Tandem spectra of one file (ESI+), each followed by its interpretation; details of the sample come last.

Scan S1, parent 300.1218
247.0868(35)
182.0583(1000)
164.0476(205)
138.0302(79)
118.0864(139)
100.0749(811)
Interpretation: Candidate ion formulas, none certain: C17H18NO4+ (100% of fragment height); C10H23NO7P+ (94% of fragment height); C15H19NNaO4+ (100% of fragment height). Fragments with one fitting formula: 118.0864 C5H12NO2+. It comes off at 0.3 min.

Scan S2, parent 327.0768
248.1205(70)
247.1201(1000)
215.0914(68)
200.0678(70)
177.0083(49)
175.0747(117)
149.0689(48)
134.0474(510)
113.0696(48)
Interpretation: Candidate ion formulas, none certain: C12H15N4O5S+ (86% of fragment height). The first would be C12H14N4O5S as [M+H]+. If C12H15N4O5S+: fragment formulas: 247.1201 C12H15N4O2+, 200.0678 C7H10N3O4+. Precursor loses SO3 to 247.1201. It comes off at 2.3 min.

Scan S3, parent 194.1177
192.1026(1000)
181.0731(125)
150.0914(547) [C9H12NO+]
149.0835(130)
138.0662(141)
135.0443(453) [C8H7O2+]
134.0599(267) [C8H8NO+]
107.0743(125)
107.0494(361) [C7H7O+]
106.0652(132) [C7H8N+]
Interpretation: Likely formula C11H15NO2 ([M+H]+, ion C11H16NO2+). It comes off at 2.8 min.

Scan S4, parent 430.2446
430.2467(104) [C21H36NO8+ precursor]
217.1280(224)
216.1229(1000) [C10H18NO4+]
176.0930(46) [C7H14NO4+]
159.0661(349) [C7H11O4+ from *CCOC(=O)CCC(=O)OC]
131.0025(41)
123.1178(168) [C9H15+]
116.0431(51)
115.0398(129) [C5H7O3+ from *C(=O)CCC(=O)OC]
102.0915(52) [C5H12NO+]
Interpretation: Likely COC(=O)CCC(=O)OCCN1C(C)(C)CC(OC(=O)CCC(=O)OC)CC1(C)C (C21H35NO8, [M+H]+). It comes off at 3.5 min.
Structure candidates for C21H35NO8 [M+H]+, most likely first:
- COC(=O)CCC(=O)OCCN1C(C)(C)CC(OC(=O)CCC(=O)OC)CC1(C)C: 78%
- something else: 22%

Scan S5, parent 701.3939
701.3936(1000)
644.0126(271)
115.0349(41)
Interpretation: Composition C30H62NaO16+; not identified further. Another ion of the same compound would help confirm this. It comes off at 3.7 min.

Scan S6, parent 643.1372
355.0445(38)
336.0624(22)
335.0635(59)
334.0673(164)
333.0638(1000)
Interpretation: Best ion formula, uncertain: C24H28N8NaO8S2+. It comes off at 4.0 min.

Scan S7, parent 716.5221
339.2906(402) [C21H39O3+]
337.2751(185) [C21H37O3+]
312.2639(92)
311.2630(111)
310.3099(137) [C20H40NO+]
308.2947(76) [C20H38NO+]
306.2795(84) [C20H36NO+]
283.2814(146)
282.2804(1000) [C18H36NO+]
280.2663(191) [C18H34NO+]
Interpretation: Best ion formula, uncertain: C39H75NO8P+. Class: Glycerophospholipids. It comes off at 8.4 min.

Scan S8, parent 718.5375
339.2907(260) [C21H39O3+]
337.2754(109) [C21H37O3+]
311.3134(69)
311.2564(58) [C19H35O3+]
310.3118(124) [C20H40NO+]
308.2957(62) [C20H38NO+]
283.2847(229)
282.2787(1000) [C18H36NO+]
280.2634(111) [C18H34NO+]
184.0718(59)
Interpretation: Likely formula C39H76NO8P ([M+H]+, ion C39H77NO8P+). It comes off at 8.5 min.
Structure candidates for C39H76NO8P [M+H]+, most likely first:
- CCCCCCCCC=CCCCCCCCC(=O)OCC(O)COP(=O)(O)OCCNC(=O)CCCCCCCCCCCCCCC: 23%
- something else: 77%

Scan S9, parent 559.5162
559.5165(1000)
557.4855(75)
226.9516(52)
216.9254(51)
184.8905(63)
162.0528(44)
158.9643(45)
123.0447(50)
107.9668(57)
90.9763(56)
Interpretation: Likely inorganic or metal-containing ion. This scan alone may not settle the call. It comes off at 11.2 min.

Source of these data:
Mass spectrometer: maXis
Study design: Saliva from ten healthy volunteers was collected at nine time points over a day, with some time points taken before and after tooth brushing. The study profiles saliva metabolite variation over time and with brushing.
Sample metadata: run type: blank
Dataset: SEED - Saliva Metabolomics
